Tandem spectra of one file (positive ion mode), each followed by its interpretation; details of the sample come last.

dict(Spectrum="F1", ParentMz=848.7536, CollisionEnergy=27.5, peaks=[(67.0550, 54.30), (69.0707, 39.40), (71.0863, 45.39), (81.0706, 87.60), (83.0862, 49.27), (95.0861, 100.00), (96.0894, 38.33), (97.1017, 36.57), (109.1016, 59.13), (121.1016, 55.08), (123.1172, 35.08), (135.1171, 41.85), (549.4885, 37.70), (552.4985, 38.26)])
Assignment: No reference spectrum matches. Formula: undetermined. Fragments with one fitting formula: 109.1016 C8H13+, 95.0861 C7H11+, 81.0706 C6H9+. Retention time: 1132 s.

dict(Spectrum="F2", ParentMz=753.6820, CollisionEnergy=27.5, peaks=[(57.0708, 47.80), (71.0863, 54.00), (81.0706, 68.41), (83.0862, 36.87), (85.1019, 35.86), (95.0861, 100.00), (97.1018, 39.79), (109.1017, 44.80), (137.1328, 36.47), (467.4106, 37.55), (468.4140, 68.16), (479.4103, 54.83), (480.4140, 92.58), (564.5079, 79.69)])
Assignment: Best ion formula, uncertain: C46H90NO6+. Retention time: 1138 s.

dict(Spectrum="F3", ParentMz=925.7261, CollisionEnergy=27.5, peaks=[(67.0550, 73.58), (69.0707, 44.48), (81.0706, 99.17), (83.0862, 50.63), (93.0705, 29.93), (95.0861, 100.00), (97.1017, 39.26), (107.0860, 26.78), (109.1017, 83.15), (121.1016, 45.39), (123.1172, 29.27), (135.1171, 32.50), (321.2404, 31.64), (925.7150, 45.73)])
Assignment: Best ion formula, uncertain: C59H98NaO6+. The spectrum may be mixed. Retention time: 1148 s.

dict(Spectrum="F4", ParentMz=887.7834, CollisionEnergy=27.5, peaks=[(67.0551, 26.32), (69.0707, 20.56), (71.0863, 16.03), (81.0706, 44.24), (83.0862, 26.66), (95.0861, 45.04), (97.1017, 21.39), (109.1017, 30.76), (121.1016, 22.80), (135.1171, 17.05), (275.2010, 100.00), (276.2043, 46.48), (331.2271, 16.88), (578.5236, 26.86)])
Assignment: Best ion formula, uncertain: C55H103N2O6+. This ion alone may not settle the call. Retention time: 1154 s.

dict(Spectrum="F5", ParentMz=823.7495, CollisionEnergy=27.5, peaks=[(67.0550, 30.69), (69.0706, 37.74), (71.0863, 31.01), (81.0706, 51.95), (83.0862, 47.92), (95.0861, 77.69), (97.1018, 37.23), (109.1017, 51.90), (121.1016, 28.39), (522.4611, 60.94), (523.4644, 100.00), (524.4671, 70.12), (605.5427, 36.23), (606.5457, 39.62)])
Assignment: Ion formula C50H99N2O6+; adduct and structure open. This ion alone may not settle the call. Retention time: 1156 s.

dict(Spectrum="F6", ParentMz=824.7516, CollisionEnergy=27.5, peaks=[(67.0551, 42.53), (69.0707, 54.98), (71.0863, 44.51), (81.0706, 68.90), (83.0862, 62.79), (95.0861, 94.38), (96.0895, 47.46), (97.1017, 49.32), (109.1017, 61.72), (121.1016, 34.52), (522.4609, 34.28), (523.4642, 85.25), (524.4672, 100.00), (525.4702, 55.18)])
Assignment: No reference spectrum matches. Formula: undetermined. Fragments with one fitting formula: 95.0861 C7H11+, 83.0862 C6H11+, 81.0706 C6H9+. Retention time: 1163 s.

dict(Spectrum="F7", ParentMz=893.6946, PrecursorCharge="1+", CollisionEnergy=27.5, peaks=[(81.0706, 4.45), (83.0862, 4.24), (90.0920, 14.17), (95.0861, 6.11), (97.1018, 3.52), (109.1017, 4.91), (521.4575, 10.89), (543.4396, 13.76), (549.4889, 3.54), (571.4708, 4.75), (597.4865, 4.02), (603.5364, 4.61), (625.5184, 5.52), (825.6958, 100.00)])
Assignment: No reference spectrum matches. Formula: undetermined. Fragments with one fitting formula: 95.0861 C7H11+, 90.0920 C4H12NO+. Retention time: 1163 s.

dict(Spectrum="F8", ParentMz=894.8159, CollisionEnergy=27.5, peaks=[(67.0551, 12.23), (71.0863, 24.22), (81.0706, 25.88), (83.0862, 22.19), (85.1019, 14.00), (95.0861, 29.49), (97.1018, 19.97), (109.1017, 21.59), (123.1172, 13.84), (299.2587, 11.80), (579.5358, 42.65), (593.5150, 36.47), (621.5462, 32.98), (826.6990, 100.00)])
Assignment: Ion formula C55H108NO7+; adduct and structure open. Likely class: Glycerolipids. Retention time: 1164 s.

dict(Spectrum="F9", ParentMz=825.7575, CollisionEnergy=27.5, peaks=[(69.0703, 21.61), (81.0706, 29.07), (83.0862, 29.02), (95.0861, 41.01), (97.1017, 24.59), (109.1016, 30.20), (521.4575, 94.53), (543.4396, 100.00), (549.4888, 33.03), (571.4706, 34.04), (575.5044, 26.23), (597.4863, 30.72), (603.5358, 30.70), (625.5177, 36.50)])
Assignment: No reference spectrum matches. Formula: undetermined. Fragments with one fitting formula: 109.1016 C8H13+, 95.0861 C7H11+, 81.0706 C6H9+. The spectrum may be mixed. Retention time: 1164 s.

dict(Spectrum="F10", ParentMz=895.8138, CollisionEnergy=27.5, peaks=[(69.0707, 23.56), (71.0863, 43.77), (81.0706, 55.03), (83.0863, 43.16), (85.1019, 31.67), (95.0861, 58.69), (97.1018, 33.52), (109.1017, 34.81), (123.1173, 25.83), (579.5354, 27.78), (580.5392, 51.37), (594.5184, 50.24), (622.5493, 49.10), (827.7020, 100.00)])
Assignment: Best ion formula, uncertain: C55H108NO7+. Likely class: Glycerolipids. What was isolated is the M+1 isotope of that ion. Retention time: 1166 s.

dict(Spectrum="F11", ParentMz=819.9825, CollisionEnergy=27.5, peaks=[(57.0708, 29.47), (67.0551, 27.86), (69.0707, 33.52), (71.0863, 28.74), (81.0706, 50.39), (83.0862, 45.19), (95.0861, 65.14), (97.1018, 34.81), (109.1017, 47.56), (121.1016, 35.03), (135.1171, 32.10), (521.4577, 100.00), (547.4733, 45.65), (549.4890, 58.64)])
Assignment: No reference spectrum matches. Formula: undetermined. Fragments with one fitting formula: 109.1017 C8H13+, 95.0861 C7H11+, 81.0706 C6H9+. The spectrum may be mixed. Retention time: 1170 s.

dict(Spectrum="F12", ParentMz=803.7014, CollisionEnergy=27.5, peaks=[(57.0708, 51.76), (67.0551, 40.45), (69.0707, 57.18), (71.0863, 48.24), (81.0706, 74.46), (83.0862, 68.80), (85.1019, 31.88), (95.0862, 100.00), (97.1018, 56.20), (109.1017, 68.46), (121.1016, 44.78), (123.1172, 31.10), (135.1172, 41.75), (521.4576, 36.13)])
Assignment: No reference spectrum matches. Formula: undetermined. Fragments with one fitting formula: 95.0862 C7H11+, 83.0862 C6H11+, 81.0706 C6H9+. Retention time: 1174 s.

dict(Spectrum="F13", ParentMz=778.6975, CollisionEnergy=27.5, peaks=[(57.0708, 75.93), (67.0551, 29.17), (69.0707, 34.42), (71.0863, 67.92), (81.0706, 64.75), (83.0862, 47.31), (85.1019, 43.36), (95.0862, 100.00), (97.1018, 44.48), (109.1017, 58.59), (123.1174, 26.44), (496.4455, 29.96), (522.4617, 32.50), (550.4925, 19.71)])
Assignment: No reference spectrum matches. Formula: undetermined. Fragments with one fitting formula: 95.0862 C7H11+, 81.0706 C6H9+, 71.0863 C5H11+. Retention time: 1177 s.

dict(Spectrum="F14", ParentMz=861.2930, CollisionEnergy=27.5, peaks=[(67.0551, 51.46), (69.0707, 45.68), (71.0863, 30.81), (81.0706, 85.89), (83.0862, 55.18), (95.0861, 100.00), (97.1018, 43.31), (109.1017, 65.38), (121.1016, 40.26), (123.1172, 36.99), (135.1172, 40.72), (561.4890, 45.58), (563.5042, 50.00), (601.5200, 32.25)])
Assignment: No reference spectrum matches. Formula: undetermined. Fragments with one fitting formula: 109.1017 C8H13+, 95.0861 C7H11+, 81.0706 C6H9+. The spectrum may be mixed. Retention time: 1177 s.

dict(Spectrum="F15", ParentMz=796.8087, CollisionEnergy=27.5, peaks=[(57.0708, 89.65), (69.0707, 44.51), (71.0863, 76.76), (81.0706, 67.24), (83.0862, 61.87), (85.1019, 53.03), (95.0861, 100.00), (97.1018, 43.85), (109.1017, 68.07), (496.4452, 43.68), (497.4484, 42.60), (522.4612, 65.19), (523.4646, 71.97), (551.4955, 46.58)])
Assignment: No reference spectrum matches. Formula: undetermined. Fragments with one fitting formula: 95.0861 C7H11+, 71.0863 C5H11+, 57.0708 C4H9+. The spectrum may be mixed. Retention time: 1179 s.

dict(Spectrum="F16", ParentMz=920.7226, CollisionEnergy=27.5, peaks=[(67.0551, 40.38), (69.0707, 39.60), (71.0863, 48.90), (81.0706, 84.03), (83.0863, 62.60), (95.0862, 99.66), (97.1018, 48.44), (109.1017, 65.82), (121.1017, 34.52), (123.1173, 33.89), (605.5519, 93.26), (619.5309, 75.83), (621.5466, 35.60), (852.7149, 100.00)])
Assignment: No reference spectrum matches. Formula: undetermined. Fragments with one fitting formula: 109.1017 C8H13+, 95.0862 C7H11+, 81.0706 C6H9+. The spectrum may be mixed. Retention time: 1180 s.

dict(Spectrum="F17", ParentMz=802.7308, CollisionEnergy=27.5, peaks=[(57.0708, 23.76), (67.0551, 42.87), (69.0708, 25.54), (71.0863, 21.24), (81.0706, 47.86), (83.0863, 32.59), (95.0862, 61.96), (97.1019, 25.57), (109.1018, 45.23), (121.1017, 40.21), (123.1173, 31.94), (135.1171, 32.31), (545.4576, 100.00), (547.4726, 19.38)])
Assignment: Fragments: 545.4576 C35H61O4+, 109.1018 C8H13+, 95.0862 C7H11+, 81.0706 C6H9+. Best ion formula, uncertain: C51H96NO5+. Retention time: 1180 s.

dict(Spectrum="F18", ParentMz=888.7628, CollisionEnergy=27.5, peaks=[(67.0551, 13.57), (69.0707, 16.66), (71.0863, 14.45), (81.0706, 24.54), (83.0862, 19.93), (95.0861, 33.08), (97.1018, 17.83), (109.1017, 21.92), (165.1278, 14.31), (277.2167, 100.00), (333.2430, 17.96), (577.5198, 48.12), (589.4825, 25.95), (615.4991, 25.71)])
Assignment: Best ion formula, uncertain: C55H102NO7+. Retention time: 1184 s.

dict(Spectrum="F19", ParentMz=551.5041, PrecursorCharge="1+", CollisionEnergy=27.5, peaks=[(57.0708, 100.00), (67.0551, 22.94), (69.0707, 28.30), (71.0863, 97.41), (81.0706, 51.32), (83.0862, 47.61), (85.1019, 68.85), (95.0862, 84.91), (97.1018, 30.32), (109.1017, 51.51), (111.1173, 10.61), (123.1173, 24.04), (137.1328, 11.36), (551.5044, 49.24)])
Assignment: Fragments: 95.0862 C7H11+, 85.1019 C6H13+, 71.0863 C5H11+, 57.0708 C4H9+. Best ion formula, uncertain: C35H67O4+. Retention time: 1185 s.

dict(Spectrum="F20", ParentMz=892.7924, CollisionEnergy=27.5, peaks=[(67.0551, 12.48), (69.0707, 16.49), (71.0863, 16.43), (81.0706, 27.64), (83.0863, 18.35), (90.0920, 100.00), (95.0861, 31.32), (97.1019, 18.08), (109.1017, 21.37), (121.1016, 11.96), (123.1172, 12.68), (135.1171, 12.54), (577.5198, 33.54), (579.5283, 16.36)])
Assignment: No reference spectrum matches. Formula: undetermined. Fragments with one fitting formula: 95.0861 C7H11+, 90.0920 C4H12NO+, 81.0706 C6H9+. Retention time: 1185 s.

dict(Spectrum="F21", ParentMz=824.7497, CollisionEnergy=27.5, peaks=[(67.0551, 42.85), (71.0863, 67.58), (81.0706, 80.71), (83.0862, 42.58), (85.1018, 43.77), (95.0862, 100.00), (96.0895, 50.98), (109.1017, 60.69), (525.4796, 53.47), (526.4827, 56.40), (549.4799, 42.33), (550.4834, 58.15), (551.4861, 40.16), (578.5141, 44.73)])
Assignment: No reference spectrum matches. Formula: undetermined. Fragments with one fitting formula: 95.0862 C7H11+, 81.0706 C6H9+, 71.0863 C5H11+. Retention time: 1186 s.

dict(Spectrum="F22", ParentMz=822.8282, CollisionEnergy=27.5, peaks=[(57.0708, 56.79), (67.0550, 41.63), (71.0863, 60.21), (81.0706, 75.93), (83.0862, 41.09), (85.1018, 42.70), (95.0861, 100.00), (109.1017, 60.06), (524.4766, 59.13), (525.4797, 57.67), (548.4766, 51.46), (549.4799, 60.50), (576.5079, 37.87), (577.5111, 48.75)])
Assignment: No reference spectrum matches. Formula: undetermined. Fragments with one fitting formula: 95.0861 C7H11+, 81.0706 C6H9+, 71.0863 C5H11+. The spectrum may be mixed. Retention time: 1188 s.

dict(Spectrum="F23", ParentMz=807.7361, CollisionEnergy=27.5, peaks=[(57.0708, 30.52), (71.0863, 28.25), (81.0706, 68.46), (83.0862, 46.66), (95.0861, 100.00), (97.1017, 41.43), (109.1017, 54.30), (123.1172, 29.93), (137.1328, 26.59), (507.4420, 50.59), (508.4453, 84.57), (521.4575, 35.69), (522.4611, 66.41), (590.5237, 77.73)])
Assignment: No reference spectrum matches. Formula: undetermined. Fragments with one fitting formula: 109.1017 C8H13+, 95.0861 C7H11+, 81.0706 C6H9+. Retention time: 1190 s.

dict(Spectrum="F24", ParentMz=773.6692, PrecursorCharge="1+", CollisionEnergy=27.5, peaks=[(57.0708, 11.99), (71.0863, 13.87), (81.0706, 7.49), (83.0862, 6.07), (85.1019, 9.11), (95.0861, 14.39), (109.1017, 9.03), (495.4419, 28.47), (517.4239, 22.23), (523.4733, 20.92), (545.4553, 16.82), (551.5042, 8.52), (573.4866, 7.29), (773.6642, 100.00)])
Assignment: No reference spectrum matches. Formula: undetermined. Fragments with one fitting formula: 95.0861 C7H11+, 85.1019 C6H13+, 71.0863 C5H11+. Retention time: 1192 s.

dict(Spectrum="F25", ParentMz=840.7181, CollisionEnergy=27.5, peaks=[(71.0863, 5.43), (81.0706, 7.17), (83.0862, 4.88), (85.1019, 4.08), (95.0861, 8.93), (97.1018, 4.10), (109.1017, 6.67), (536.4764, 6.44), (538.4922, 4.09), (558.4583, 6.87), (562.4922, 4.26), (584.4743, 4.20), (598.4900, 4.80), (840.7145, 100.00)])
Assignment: Best ion formula, uncertain: C52H96NaO6+. Retention time: 1195 s.

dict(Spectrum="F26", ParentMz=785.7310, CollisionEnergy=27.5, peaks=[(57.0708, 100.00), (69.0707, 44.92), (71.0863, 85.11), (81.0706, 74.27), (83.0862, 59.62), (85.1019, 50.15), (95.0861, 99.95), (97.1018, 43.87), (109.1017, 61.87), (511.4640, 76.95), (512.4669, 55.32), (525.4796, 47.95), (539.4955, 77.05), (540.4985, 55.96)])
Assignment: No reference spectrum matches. Formula: undetermined. Fragments with one fitting formula: 95.0861 C7H11+, 71.0863 C5H11+, 57.0708 C4H9+. Retention time: 1198 s.

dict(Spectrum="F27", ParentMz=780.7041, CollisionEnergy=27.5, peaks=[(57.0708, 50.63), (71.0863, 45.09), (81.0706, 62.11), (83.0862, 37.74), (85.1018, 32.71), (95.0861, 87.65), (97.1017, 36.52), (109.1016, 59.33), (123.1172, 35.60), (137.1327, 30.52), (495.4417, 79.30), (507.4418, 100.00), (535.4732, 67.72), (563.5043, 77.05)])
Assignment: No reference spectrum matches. Formula: undetermined. Fragments with one fitting formula: 109.1016 C8H13+, 95.0861 C7H11+, 81.0706 C6H9+. Retention time: 1198 s.

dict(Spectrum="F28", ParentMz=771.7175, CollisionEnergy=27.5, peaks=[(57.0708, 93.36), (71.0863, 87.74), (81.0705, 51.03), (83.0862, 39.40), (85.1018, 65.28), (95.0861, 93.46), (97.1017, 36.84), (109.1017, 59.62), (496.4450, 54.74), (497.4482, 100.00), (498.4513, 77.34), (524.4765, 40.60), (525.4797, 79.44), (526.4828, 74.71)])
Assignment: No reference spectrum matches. Formula: undetermined. Fragments with one fitting formula: 95.0861 C7H11+, 71.0863 C5H11+, 57.0708 C4H9+. Retention time: 1200 s.

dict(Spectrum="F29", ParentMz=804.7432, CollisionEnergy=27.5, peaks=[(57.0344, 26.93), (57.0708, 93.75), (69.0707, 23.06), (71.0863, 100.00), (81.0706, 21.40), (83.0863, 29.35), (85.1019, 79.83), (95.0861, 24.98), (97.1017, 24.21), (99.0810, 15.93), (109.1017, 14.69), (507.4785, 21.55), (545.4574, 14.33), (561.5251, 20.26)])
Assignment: Best ion formula, uncertain: C51H98NO5+. Retention time: 1206 s.

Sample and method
Species: Homo sapiens
Mass spectrometer: Thermo Q Exactive Orbitrap
Clinical group: healthy
Extract: hexane phase (neutral lipids)
Material: adipose tissue
Sample: extraction phase: HEX; sample source: Abdominal WAT
Data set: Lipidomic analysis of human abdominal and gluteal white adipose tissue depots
